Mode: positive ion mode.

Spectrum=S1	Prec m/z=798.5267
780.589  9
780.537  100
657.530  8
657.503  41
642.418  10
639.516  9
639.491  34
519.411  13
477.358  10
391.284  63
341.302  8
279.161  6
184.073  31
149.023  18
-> Ion formula probably C43H77NO10P+. Confidence 0.56. It comes off at 4.7 min.
Peak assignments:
- 149.023 = C8H5O3+
- 184.073 = C5H15NO4P+
- 279.161 = C16H23O4+
- 391.284 = C24H39O4+
- 477.358 = C29H49O5+
- 639.491 = C41H68O3P+

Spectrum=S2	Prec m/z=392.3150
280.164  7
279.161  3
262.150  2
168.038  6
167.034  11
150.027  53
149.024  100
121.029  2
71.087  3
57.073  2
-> The ion is C22H43NNaO3+. This ion alone may not settle the call. It comes off at 4.0 min.

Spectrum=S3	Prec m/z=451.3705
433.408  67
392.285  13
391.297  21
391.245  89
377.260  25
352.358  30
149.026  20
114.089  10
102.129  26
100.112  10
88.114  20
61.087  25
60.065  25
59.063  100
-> Fragments with one fitting formula: 102.129 C6H16N+, 100.112 C6H14N+. It comes off at 4.3 min.

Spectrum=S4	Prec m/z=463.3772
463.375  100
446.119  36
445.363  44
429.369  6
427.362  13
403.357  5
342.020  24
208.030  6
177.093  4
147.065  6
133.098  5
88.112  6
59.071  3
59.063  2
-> Ion formula probably C29H51O4+. It comes off at 3.5 min.

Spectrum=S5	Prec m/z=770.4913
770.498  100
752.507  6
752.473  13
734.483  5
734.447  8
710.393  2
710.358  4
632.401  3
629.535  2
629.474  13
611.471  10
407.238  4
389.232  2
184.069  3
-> Losses from the precursor: C2H8NO4P to 629.474. It comes off at 3.4 min.

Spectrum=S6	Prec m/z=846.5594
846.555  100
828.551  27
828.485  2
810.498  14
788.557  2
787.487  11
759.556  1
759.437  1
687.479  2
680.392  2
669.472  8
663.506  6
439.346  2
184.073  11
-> Losses from the precursor: H2O to 828.551, C3H9N to 787.487. It comes off at 4.0 min.

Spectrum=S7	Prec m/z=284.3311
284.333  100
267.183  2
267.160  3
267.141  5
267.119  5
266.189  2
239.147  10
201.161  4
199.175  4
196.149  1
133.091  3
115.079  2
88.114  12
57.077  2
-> Ion formula probably C19H42N+. It comes off at 4.9 min.

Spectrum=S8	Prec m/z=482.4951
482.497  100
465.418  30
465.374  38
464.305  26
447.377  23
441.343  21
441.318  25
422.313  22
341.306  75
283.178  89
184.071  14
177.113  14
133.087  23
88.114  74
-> Fragments with one fitting formula: 133.087 C6H13O3+. Often a marker: 133.087 (polyethylene glycol unit); isomers are possible. It comes off at 3.8 min.

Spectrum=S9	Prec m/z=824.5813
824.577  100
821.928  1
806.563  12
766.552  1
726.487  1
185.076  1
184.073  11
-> Ion formula probably C46H83NO9P+. A better scan would help confirm this. It comes off at 4.3 min.

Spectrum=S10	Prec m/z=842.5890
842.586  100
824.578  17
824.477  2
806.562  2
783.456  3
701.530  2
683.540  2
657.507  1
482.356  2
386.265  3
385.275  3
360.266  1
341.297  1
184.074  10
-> Ion formula probably C46H85NO10P+. This ion alone may not settle the call. Confidence 0.52. It comes off at 4.1 min.
Peak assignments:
- 184.074 = C5H15NO4P+
- 360.266 = C19H39NO3P+
- 385.275 = C25H37O3+
- 386.265 = C17H41NO6P+
- 482.356 = C28H51O4P+•
- 683.540 = C40H76O6P+
- 824.578 = C46H83NO9P+ (H2O lost)
- 842.586 = C46H85NO10P+ precursor

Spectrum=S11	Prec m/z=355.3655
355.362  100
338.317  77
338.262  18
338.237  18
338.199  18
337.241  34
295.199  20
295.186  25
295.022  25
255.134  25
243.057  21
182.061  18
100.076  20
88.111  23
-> Fragments with one fitting formula: 100.076 C5H10NO+. It comes off at 3.6 min.

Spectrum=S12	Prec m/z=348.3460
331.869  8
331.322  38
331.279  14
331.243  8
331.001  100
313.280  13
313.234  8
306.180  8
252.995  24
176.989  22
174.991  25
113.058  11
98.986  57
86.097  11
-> Fragments with one fitting formula: 86.097 C5H12N+. It comes off at 3.9 min.

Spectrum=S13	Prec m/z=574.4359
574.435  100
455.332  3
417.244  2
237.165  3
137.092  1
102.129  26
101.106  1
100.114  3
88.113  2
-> Fragments with one fitting formula: 102.129 C6H16N+, 88.113 C5H14N+. It comes off at 4.6 min.

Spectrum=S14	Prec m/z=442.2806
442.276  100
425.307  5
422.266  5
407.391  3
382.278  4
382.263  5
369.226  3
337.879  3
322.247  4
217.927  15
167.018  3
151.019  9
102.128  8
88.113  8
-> Fragments with one fitting formula: 102.128 C6H16N+, 88.113 C5H14N+. It comes off at 3.5 min.

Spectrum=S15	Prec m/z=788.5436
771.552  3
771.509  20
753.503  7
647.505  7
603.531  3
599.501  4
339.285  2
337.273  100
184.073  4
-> Ion C42H79NO10P+, likely [M+NH4]+ of C42H75O10P; structure open. A better scan would help confirm this. Confidence 0.85. It comes off at 4.6 min.
Peak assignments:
- 184.073 = C5H15NO4P+
- 337.273 = C21H37O3+
- 753.503 = C42H74O9P+ (H2O + NH3 lost)

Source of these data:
Run type: pooled QC
Study: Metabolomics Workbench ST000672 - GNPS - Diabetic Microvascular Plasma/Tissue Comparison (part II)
